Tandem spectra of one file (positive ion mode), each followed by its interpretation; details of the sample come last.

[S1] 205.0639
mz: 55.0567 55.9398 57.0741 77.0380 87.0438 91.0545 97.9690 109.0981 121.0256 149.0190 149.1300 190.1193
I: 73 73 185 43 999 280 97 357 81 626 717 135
Best ion formula, uncertain: C7H13N2O3S+. Some main peaks are unassigned, so the spectrum may be mixed. RT = 15.4 min

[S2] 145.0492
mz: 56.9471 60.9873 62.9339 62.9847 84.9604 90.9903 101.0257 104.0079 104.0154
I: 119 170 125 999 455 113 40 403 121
The ion is C6H9O4+. Some main peaks are unassigned, so the spectrum may be mixed. RT = 15.3 min

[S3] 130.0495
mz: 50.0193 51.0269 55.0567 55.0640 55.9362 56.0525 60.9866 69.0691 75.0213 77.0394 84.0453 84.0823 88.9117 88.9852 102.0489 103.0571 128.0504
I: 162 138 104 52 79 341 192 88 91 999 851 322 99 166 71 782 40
Neutral losses: CH2O2 to 84.0453. The ion is C5H8NO3+. Some main peaks are unassigned, so the spectrum may be mixed. RT = 15.3 min

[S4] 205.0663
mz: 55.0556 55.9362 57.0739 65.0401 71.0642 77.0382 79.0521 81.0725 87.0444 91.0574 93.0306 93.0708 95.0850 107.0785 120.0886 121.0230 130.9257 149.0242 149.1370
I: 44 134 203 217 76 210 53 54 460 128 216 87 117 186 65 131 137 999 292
By mass alone: 87.0444 C4H7O2+, 77.0382 C6H5+. No confident formula. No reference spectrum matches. RT = 15.4 min

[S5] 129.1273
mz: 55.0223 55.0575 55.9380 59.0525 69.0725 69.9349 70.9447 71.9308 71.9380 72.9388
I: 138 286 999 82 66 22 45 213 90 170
Ion C8H17O+, likely [M+H]+ of C8H16O; structure open. Some main peaks are unassigned, so the spectrum may be mixed. RT = 15.4 min

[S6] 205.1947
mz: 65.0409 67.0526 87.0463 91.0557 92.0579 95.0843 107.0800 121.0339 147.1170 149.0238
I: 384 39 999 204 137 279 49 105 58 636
Best ion formula, uncertain: C15H25+. The call may need more than this one scan. Some main peaks are unassigned, so the spectrum may be mixed. RT = 15.3 min

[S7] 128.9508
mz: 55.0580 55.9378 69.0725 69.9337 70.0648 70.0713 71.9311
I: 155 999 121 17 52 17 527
Likely inorganic or metal-containing ion. Confidence 0.80. RT = 15.3 min

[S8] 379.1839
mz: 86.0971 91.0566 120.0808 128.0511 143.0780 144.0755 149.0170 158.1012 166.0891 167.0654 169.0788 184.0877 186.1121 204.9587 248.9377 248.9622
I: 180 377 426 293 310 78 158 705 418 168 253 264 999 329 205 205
The ion is C22H24N3O3+. The selected precursor is its M+1 isotope peak. RT = 15.7 min

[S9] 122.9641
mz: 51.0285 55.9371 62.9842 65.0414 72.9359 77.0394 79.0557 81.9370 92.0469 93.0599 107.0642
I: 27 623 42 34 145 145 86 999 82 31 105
Likely inorganic or metal-containing ion. Confidence 0.80. RT = 15.4 min

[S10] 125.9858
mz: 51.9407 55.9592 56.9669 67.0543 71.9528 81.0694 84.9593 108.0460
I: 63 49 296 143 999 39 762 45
Likely inorganic or metal-containing ion. Confidence 0.80. RT = 15.3 min

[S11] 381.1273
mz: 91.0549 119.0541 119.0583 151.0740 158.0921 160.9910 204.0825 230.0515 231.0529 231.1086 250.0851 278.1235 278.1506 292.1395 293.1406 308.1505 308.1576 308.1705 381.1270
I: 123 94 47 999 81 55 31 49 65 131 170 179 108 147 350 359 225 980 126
By mass alone: 158.0921 C6H12N3O2+, 91.0549 C7H7+. No confident formula. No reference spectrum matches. RT = 15.8 min

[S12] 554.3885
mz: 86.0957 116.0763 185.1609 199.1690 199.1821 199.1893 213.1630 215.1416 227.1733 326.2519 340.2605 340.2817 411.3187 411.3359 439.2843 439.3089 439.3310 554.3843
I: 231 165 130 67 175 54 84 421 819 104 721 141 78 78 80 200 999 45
Best ion formula, uncertain: C28H52N5O6+. A better scan would help confirm this. Confidence 0.71. RT = 15.7 min

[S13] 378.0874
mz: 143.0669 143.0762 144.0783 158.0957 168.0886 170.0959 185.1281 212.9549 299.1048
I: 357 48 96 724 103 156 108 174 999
By mass alone: 170.0959 C12H12N+. No confident formula. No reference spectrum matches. RT = 15.7 min

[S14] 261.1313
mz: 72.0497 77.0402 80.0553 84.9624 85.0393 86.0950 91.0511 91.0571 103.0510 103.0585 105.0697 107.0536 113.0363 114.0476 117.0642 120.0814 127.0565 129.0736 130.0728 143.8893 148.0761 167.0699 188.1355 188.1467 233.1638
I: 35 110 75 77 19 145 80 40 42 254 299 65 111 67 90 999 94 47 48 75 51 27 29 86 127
By mass alone: 120.0814 C8H10N+, 105.0697 C8H9+. No confident formula. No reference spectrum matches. RT = 15.5 min

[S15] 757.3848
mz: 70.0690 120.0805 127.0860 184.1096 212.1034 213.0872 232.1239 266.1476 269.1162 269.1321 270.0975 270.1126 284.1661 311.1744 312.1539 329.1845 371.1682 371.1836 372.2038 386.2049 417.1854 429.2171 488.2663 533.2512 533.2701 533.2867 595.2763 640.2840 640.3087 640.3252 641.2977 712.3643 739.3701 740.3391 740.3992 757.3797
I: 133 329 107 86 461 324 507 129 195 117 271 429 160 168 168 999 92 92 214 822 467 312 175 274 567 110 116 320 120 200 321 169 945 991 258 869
Neutral losses: CH3NO to 712.3643. By mass alone: 120.0805 C8H10N+. No confident formula. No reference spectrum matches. RT = 15.8 min

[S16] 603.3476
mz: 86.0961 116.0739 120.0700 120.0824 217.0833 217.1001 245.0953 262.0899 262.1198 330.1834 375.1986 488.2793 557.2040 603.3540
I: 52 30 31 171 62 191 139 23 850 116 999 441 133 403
Ion C30H47N6O7+, likely [M+H]+ of C30H46N6O7; structure open. Confidence 0.90. RT = 15.6 min

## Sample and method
Source given for the study: vinegar
Acquired on: Agilent 5977B,  TripleTOF5600
Material: commercial vinegar
Data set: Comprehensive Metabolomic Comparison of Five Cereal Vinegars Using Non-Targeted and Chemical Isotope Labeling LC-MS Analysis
